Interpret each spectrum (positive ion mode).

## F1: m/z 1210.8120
**large [>20%]** 259.169 [C17H23O2+]
**small [<20%]** 260.172, 203.107 [C13H15O2+], 259.143
Annotation: Best ion formula, uncertain: C61H109N11NaO12+. Retention 6.5 min.

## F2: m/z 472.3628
**large [>20%]** 171.065 [C8H11O4+], 153.055 [C8H9O3+]
**small [<20%]** 361.192, 125.060 [C7H9O2+], 155.070 [C8H11O3+], 172.068, 305.130, 81.070 [C6H9+], 283.191 [C16H27O4+], 362.231, 135.044 [C8H7O2+], 154.058, 197.080, 249.067, 195.065 [C10H11O4+]
Annotation: Likely formula C26H46O6 ([M+NH4]+, ion C26H50NO6+). Retention 6.0 min.

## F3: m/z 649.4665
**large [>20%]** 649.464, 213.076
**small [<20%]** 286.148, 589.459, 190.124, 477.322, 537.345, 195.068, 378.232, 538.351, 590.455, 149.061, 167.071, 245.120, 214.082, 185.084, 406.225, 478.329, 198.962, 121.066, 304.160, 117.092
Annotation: Best ion formula, uncertain: C36H66NaO8+. This ion alone may not settle the call. Retention 6.7 min.

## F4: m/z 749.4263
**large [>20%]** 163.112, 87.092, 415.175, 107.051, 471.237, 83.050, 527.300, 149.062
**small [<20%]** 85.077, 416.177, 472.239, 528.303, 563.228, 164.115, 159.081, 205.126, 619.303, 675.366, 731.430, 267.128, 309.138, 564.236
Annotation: By mass alone: 87.092 C4H11N2+, 83.050 C5H7O+. Retention 6.1 min.

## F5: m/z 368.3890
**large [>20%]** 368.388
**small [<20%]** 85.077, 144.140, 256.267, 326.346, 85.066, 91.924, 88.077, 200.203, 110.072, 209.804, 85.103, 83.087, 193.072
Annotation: Best ion formula, uncertain: C24H50NO+. Retention 6.5 min.

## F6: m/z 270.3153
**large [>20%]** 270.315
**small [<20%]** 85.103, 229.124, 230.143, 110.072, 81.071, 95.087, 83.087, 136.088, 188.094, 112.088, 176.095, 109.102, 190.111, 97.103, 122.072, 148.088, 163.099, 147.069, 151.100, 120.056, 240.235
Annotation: Composition C18H40N+; not identified further. Retention 6.3 min.

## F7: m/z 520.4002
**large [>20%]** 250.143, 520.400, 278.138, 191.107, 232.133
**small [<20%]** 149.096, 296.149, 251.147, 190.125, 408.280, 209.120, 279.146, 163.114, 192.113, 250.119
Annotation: Ranked ion formulas (unconfirmed): C31H54NO5+, score 0.64. Under C31H54NO5+: assigned ions: 296.149 C15H22NO5+, 278.138 C15H20NO4+, 250.143 C14H20NO3+, 232.133 C14H18NO2+, 191.107 C12H15O2+, 149.096 C10H13O+. Retention 6.3 min.

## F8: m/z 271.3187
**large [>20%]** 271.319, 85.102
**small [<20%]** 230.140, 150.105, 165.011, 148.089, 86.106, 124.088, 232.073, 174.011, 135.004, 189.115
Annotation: Composition C18H40N+; not identified further. Likely class: Organonitrogen compounds. What was isolated is the M+1 isotope of that ion. Retention 7.5 min.

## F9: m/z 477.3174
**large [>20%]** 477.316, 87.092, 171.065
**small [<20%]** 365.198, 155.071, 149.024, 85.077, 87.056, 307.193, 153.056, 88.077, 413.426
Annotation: By mass alone: 155.071 C8H11O3+, 87.092 C4H11N2+. Retention 6.0 min.

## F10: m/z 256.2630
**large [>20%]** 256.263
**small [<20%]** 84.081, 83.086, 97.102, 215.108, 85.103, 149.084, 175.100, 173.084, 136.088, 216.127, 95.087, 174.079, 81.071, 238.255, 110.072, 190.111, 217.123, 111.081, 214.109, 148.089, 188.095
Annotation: Composition C16H34NO+; not identified further. Retention 6.1 min.

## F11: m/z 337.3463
**large [>20%]** 337.346 [C23H45O+ precursor], 95.086 [C7H11+], 81.070 [C6H9+], 109.101 [C8H13+], 97.102 [C7H13+], 83.086 [C6H11+], 85.102 [C6H13+], 298.310
**small [<20%]** 123.118, 111.117 [C8H15+], 321.314, 137.134, 303.309, 319.341, 114.093, 135.118, 267.272, 121.103, 149.134, 100.077, 111.082 [C7H11O+], 96.090
Annotation: Likely formula C23H44O ([M+H]+, ion C23H45O+). Retention 6.3 min.

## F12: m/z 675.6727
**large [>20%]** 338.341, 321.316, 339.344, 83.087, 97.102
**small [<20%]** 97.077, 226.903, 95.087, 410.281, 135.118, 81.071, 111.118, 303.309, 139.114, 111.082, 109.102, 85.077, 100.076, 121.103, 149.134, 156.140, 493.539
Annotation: Composition C44H87N2O2+; not identified further. This scan alone may not settle the call. Retention 6.2 min.

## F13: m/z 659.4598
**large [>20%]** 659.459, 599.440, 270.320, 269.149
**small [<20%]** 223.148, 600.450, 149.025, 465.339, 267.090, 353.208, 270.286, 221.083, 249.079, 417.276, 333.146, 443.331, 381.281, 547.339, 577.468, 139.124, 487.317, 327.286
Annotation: Neutral losses: C2H4O2 to 599.440. Retention 6.0 min.

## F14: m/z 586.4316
**large [>20%]** 211.060 [C10H11O5+], 213.076 [C10H13O5+], 193.050 [C10H9O4+]
**small [<20%]** 267.122 [C14H19O5+], 165.055 [C9H9O3+], 212.063, 121.065 [C8H9O+], 149.062, 269.138 [C14H21O5+], 195.068, 167.071 [C9H11O3+], 183.068, 137.062, 285.137, 151.041, 229.074
Annotation: Best ion formula, uncertain: C32H60NO8+. Retention 6.2 min.

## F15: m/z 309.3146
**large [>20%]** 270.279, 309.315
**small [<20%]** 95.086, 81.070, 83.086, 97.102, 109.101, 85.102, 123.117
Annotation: Best ion formula, uncertain: C21H41O+. This ion alone may not settle the call. Some main peaks are unassigned, so the spectrum may be mixed. Retention 6.1 min.

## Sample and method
Mass spectrometer: Q Exactive
Study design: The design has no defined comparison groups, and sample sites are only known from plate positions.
Run type: blank
Method: Q Exactive, data-dependent MS/MS
Title: Wide MS Course Human Habitat Group 1
